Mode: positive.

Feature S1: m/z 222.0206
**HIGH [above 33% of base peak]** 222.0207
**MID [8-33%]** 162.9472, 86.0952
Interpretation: Likely choline sulfate, C[N+](C)(C)CCOS(=O)(=O)[O-] (C5H13NO4S, [M+K]+). Observed at 0.4 min.
Peak assignments: m/z 86.0952 C5H12N+ loss of HKO4S; m/z 162.9472 C2H4KO4S+ loss of C3H9N; m/z 222.0207 precursor
Structure candidates for C5H13NO4S [M+K]+, most likely first: choline sulfate, C[N+](C)(C)CCOS(=O)(=O)[O-] 0.74; other 0.26

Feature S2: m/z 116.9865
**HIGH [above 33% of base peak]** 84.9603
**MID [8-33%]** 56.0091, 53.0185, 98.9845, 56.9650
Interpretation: Reads as inorganic or metal-containing ion. This scan alone may not settle the call. Observed at 0.3 min.

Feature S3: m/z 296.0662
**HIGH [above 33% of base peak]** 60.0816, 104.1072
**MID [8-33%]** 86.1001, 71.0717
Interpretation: Likely Glycero-3-phosphocholine, C[N+](C)(C)CCOP(=O)([O-])OCC(O)CO (C8H20NO6P, [M+K]+). Likely class: Glycerophospholipids. This scan alone may not settle the call. Observed at 0.3 min.
Peak assignments: m/z 60.0816 C3H10N+ protonated trimethylamine; m/z 104.1072 C5H14NO+ choline
Structure candidates for C8H20NO6P [M+K]+, most likely first: Glycero-3-phosphocholine, C[N+](C)(C)CCOP(=O)([O-])OCC(O)CO 0.89; other 0.11

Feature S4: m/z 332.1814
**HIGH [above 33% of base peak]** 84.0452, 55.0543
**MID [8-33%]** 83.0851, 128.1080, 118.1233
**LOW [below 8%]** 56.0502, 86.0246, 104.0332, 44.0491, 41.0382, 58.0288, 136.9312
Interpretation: Ion C14H26N3O6+, likely [M+H]+ of C14H25N3O6; structure open. Likely class: Carboxylic acids and derivatives. This scan alone may not settle the call. Observed at 0.6 min.
Peak assignments: m/z 55.0543 C4H7+; m/z 56.0502 C3H6N+; m/z 83.0851 C6H11+; m/z 84.0452 C4H6NO+; m/z 86.0246 C3H4NO2+; m/z 118.1233 C6H16NO+; m/z 128.1080 C7H14NO+

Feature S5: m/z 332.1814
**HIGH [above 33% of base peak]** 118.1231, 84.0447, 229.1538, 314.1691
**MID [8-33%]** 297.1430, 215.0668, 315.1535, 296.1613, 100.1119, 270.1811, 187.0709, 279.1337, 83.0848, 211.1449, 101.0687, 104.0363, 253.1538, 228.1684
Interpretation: Ion C14H26N3O6+, likely [M+H]+ of C14H25N3O6; structure open. Likely class: Carboxylic acids and derivatives. Observed at 0.6 min.
Peak assignments: m/z 83.0848 C6H11+; m/z 84.0447 C4H6NO+; m/z 100.1119 C6H14N+; m/z 101.0687 C4H9N2O+; m/z 118.1231 C6H16NO+; m/z 187.0709 C7H11N2O4+ loss of C7H15NO2; m/z 211.1449 C11H19N2O2+ loss of C3H7NO4; m/z 215.0668 C8H11N2O5+ loss of C6H15NO; m/z 228.1684 C11H22N3O2+ loss of C3H4O4; m/z 229.1538 C11H21N2O3+ loss of C3H5NO3; m/z 253.1538 C13H21N2O3+ loss of CH5NO3; m/z 270.1811 C13H24N3O3+ loss of CH2O3; m/z 279.1337 C14H19N2O4+ loss of 2 H2O + NH3; m/z 296.1613 C14H22N3O4+ loss of 2 H2O; m/z 297.1430 C14H21N2O5+ loss of H2O + NH3; m/z 314.1691 C14H24N3O5+ loss of H2O; m/z 315.1535 C14H23N2O6+ loss of NH3

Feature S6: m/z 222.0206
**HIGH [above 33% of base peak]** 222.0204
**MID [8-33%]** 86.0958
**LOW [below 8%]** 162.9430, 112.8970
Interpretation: Tentatively choline sulfate, C[N+](C)(C)CCOS(=O)(=O)[O-] (C5H13NO4S, [M+K]+). This scan alone may not settle the call. Observed at 0.4 min.
Peak assignments: m/z 86.0958 C5H12N+ loss of HKO4S; m/z 222.0204 precursor
Structure candidates for C5H13NO4S [M+K]+, most likely first: choline sulfate, C[N+](C)(C)CCOS(=O)(=O)[O-] 0.69; other 0.31

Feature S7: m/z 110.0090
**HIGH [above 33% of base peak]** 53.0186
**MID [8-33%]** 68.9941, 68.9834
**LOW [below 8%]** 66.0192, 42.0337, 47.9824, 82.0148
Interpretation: Reads as inorganic or metal-containing ion. This scan alone may not settle the call. Observed at 0.3 min.

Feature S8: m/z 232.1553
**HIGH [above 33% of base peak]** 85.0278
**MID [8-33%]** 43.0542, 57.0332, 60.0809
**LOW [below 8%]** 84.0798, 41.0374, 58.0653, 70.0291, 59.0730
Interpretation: The ion is C11H22NO4+. Likely class: Fatty Acyls. This scan alone may not settle the call. Observed at 0.5 min.
Peak assignments: m/z 43.0542 C3H7+ loss of C8H15NO4; m/z 57.0332 C3H5O+ loss of C8H17NO3; m/z 60.0809 C3H10N+ loss of C8H12O4; m/z 84.0798 C5H10N+ loss of C6H12O4; m/z 85.0278 C4H5O2+ loss of C7H17NO2

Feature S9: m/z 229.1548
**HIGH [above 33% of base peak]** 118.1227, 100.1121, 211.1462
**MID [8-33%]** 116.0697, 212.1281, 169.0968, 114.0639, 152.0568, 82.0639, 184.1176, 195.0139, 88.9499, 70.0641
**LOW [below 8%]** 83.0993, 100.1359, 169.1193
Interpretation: Tentative composition C11H21N2O3+. Observed at 0.4 min.
Peak assignments: m/z 70.0641 C4H8N+ loss of C7H13NO3; m/z 82.0639 C5H8N+ loss of C6H13NO3; m/z 100.1121 C6H14N+ loss of C5H7NO3; m/z 116.0697 C5H10NO2+ loss of C6H11NO; m/z 118.1227 C6H16NO+ loss of C5H5NO2; m/z 169.0968 C8H13N2O2+ loss of C3H8O; m/z 212.1281 C11H18NO3+ loss of NH3

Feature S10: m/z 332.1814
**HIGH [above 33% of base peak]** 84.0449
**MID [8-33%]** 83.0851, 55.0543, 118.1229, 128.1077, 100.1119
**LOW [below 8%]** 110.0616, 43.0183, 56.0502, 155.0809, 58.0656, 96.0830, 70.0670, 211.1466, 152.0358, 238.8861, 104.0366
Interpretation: Ion C14H26N3O6+, likely [M+H]+ of C14H25N3O6; structure open. Likely class: Carboxylic acids and derivatives. This scan alone may not settle the call. Observed at 0.6 min.
Peak assignments: m/z 43.0183 C2H3O+; m/z 55.0543 C4H7+; m/z 56.0502 C3H6N+; m/z 58.0656 C3H8N+; m/z 83.0851 C6H11+; m/z 84.0449 C4H6NO+; m/z 100.1119 C6H14N+; m/z 110.0616 C6H8NO+; m/z 118.1229 C6H16NO+; m/z 128.1077 C7H14NO+; m/z 155.0809 C7H11N2O2+ loss of C7H15NO4

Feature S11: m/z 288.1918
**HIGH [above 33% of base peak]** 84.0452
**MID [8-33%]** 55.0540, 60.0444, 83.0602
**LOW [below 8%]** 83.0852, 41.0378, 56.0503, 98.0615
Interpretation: Ion C13H26N3O4+, likely [M+H]+ of C13H25N3O4; structure open. Likely class: Carboxylic acids and derivatives. This scan alone may not settle the call. Observed at 0.6 min.
Peak assignments: m/z 41.0378 C3H5+; m/z 55.0540 C4H7+; m/z 56.0503 C3H6N+; m/z 60.0444 C2H6NO+; m/z 83.0602 C4H7N2+; m/z 83.0852 C6H11+; m/z 84.0452 C4H6NO+

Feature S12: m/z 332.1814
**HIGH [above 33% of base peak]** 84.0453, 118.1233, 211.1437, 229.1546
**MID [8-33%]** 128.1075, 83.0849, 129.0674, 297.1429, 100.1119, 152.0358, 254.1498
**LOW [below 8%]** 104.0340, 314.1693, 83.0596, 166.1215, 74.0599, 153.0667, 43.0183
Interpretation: Ion C14H26N3O6+, likely [M+H]+ of C14H25N3O6; structure open. Likely class: Carboxylic acids and derivatives. Observed at 0.6 min.
Peak assignments: m/z 43.0183 C2H3O+; m/z 74.0599 C3H8NO+; m/z 83.0596 C4H7N2+; m/z 83.0849 C6H11+; m/z 84.0453 C4H6NO+; m/z 100.1119 C6H14N+; m/z 104.0340 C3H6NO3+; m/z 118.1233 C6H16NO+; m/z 128.1075 C7H14NO+; m/z 153.0667 C7H9N2O2+ loss of C7H17NO4; m/z 166.1215 C10H16NO+ loss of C4H10N2O5; m/z 211.1437 C11H19N2O2+ loss of C3H7NO4; m/z 229.1546 C11H21N2O3+ loss of C3H5NO3; m/z 254.1498 C12H20N3O3+ loss of C2H6O3; m/z 297.1429 C14H21N2O5+ loss of H2O + NH3; m/z 314.1693 C14H24N3O5+ loss of H2O

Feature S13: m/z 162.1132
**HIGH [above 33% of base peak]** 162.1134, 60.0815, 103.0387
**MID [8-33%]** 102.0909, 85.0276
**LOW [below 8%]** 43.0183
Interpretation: The ion is C7H16NO3+. Likely class: Organonitrogen compounds. This scan alone may not settle the call. Observed at 0.4 min.
Peak assignments: m/z 43.0183 C2H3O+ loss of C5H13NO2; m/z 60.0815 C3H10N+ loss of C4H6O3; m/z 85.0276 C4H5O2+ loss of C3H11NO; m/z 102.0909 C5H12NO+ loss of C2H4O2; m/z 103.0387 C4H7O3+ loss of C3H9N; m/z 162.1134 precursor

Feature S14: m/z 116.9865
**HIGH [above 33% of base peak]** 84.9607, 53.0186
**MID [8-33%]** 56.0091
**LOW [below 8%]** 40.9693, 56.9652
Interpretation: Reads as inorganic or metal-containing ion. This scan alone may not settle the call. Observed at 0.1 min.

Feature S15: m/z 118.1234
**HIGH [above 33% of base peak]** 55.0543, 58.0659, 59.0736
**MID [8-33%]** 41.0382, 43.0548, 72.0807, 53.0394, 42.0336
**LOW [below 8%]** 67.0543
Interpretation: Ion C6H16NO+, likely [M+H]+ of C6H15NO; structure open. Observed at 0.5 min.
Peak assignments: m/z 41.0382 C3H5+ loss of C3H11NO; m/z 42.0336 C2H4N+ loss of C4H12O; m/z 43.0548 C3H7+ loss of C3H9NO; m/z 53.0394 C4H5+ loss of C2H11NO; m/z 55.0543 C4H7+ loss of C2H9NO; m/z 58.0659 C3H8N+ loss of C3H8O; m/z 72.0807 C4H10N+ loss of C2H6O
Structure candidates for C6H15NO [M+H]+, most likely first: Leucinol, CC(C)CC(N)CO 0.07; Isoleucinol, CCC(C)C(N)CO 0.05; other 0.88

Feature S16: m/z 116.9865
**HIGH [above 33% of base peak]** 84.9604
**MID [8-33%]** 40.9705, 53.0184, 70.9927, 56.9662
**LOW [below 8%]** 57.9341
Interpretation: Reads as inorganic or metal-containing ion. Observed at 0.2 min.

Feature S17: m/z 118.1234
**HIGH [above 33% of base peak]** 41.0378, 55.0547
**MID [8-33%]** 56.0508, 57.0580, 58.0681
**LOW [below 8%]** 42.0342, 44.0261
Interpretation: Ion C6H16NO+, likely [M+H]+ of C6H15NO; structure open. Observed at 0.4 min.
Peak assignments: m/z 41.0378 C3H5+ loss of C3H11NO; m/z 42.0342 C2H4N+ loss of C4H12O; m/z 55.0547 C4H7+ loss of C2H9NO; m/z 56.0508 C3H6N+ loss of C3H10O

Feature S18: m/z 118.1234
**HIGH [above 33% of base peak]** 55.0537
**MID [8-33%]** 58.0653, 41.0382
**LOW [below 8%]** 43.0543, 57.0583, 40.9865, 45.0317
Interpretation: Ion C6H16NO+, likely [M+H]+ of C6H15NO; structure open. Observed at 0.5 min.
Peak assignments: m/z 41.0382 C3H5+ loss of C3H11NO; m/z 43.0543 C3H7+ loss of C3H9NO; m/z 55.0537 C4H7+ loss of C2H9NO; m/z 58.0653 C3H8N+ loss of C3H8O
Structure candidates for C6H15NO [M+H]+, most likely first: Leucinol, CC(C)CC(N)CO 0.07; Isoleucinol, CCC(C)C(N)CO 0.05; other 0.88

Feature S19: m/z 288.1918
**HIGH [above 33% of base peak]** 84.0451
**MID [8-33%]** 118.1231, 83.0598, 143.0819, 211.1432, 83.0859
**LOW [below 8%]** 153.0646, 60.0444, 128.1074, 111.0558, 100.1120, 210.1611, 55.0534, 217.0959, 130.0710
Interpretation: Ion C13H26N3O4+, likely [M+H]+ of C13H25N3O4; structure open. Likely class: Carboxylic acids and derivatives. This scan alone may not settle the call. Observed at 0.6 min.
Peak assignments: m/z 60.0444 C2H6NO+; m/z 83.0598 C4H7N2+; m/z 83.0859 C6H11+; m/z 84.0451 C4H6NO+; m/z 100.1120 C6H14N+ loss of C7H12N2O4; m/z 111.0558 C5H7N2O+ loss of C8H19NO3; m/z 118.1231 C6H16NO+ loss of C7H10N2O3; m/z 128.1074 C7H14NO+ loss of C6H12N2O3; m/z 143.0819 C6H11N2O2+ loss of C7H15NO2; m/z 153.0646 C7H9N2O2+ loss of C6H17NO2; m/z 211.1432 C11H19N2O2+ loss of C2H7NO2

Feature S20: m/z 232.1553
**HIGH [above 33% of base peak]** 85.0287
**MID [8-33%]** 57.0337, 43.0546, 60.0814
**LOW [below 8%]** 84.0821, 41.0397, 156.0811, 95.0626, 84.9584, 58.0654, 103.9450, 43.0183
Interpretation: The ion is C11H22NO4+. This scan alone may not settle the call. Observed at 0.6 min.
Peak assignments: m/z 41.0397 C3H5+ loss of C8H17NO4; m/z 43.0546 C3H7+ loss of C8H15NO4; m/z 57.0337 C3H5O+ loss of C8H17NO3; m/z 60.0814 C3H10N+ loss of C8H12O4; m/z 84.0821 C5H10N+ loss of C6H12O4; m/z 85.0287 C4H5O2+ loss of C7H17NO2

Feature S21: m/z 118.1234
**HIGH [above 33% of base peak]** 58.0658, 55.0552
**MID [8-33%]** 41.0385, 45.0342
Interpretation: Ion C6H16NO+, likely [M+H]+ of C6H15NO; structure open. Observed at 0.5 min.
Peak assignments: m/z 41.0385 C3H5+ loss of C3H11NO; m/z 45.0342 C2H5O+ loss of C4H11N; m/z 55.0552 C4H7+ loss of C2H9NO; m/z 58.0658 C3H8N+ loss of C3H8O
Structure candidates for C6H15NO [M+H]+, most likely first: Leucinol, CC(C)CC(N)CO 0.07; Isoleucinol, CCC(C)C(N)CO 0.05; other 0.88

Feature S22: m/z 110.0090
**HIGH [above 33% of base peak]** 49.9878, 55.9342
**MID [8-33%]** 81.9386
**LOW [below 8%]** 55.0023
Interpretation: Reads as inorganic or metal-containing ion. This scan alone may not settle the call. Observed at 0.3 min.

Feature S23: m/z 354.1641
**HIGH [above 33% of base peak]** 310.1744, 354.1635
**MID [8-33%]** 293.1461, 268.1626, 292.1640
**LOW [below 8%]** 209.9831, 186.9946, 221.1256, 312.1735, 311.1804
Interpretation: Ion C14H25N3NaO6+, likely [M+Na]+ of C14H25N3O6; structure open. Likely class: Carboxylic acids and derivatives. Another ion of the same compound would help confirm this. Observed at 0.6 min.
Peak assignments: m/z 186.9946 C3H4N2NaO6+ loss of C11H21N; m/z 268.1626 C11H23N3NaO3+ loss of C3H2O3; m/z 292.1640 C13H23N3NaO3+ loss of CH2O3; m/z 293.1461 C13H22N2NaO4+ loss of CH3NO2; m/z 310.1744 C13H25N3NaO4+ loss of CO2; m/z 354.1635 precursor

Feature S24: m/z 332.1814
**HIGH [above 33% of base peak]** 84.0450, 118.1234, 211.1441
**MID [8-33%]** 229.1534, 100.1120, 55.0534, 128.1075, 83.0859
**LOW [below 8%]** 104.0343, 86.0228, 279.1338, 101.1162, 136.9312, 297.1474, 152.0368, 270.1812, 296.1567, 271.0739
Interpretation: Ion C14H26N3O6+, likely [M+H]+ of C14H25N3O6; structure open. Likely class: Carboxylic acids and derivatives. Observed at 0.6 min.
Peak assignments: m/z 55.0534 C4H7+; m/z 83.0859 C6H11+; m/z 84.0450 C4H6NO+; m/z 86.0228 C3H4NO2+; m/z 100.1120 C6H14N+; m/z 104.0343 C3H6NO3+; m/z 118.1234 C6H16NO+; m/z 128.1075 C7H14NO+; m/z 211.1441 C11H19N2O2+ loss of C3H7NO4; m/z 229.1534 C11H21N2O3+ loss of C3H5NO3; m/z 270.1812 C13H24N3O3+ loss of CH2O3; m/z 279.1338 C14H19N2O4+ loss of 2 H2O + NH3; m/z 296.1567 C14H22N3O4+ loss of 2 H2O

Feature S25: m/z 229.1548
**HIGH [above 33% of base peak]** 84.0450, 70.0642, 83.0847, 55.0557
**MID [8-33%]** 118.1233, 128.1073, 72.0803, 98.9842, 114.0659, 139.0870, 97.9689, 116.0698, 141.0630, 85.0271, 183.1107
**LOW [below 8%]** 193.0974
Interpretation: Ion C11H21N2O3+, likely [M+H]+ of C11H20N2O3; structure open. Observed at 0.5 min.
Peak assignments: m/z 55.0557 C4H7+ loss of C7H14N2O3; m/z 70.0642 C4H8N+ loss of C7H13NO3; m/z 72.0803 C4H10N+ loss of C7H11NO3; m/z 83.0847 C6H11+ loss of C5H10N2O3; m/z 84.0450 C4H6NO+ loss of C7H15NO2; m/z 85.0271 C4H5O2+ loss of C7H16N2O; m/z 116.0698 C5H10NO2+ loss of C6H11NO; m/z 118.1233 C6H16NO+ loss of C5H5NO2; m/z 128.1073 C7H14NO+ loss of C4H7NO2; m/z 139.0870 C7H11N2O+ loss of C4H10O2; m/z 183.1107 C9H15N2O2+ loss of C2H6O

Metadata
Source: Penicillium chermesinum
Mass spectrometer: 6545 Q-TOF LC/MS
Study design: Wild type Penicillium species were grown on different media to find what triggers production of the pigment phoenicin. Runs cover several media for P. atrosanguineum, and CY30 versus CY90 media for four species.
Sample: extract: diluted in acetonitrile; medium: CY30; time: 11 days; strain: DTO 375-B7; genotype: wild type
Data set: Phoenicin switch: Penicillium atrosanguineum on various growth media dataset 2
Repository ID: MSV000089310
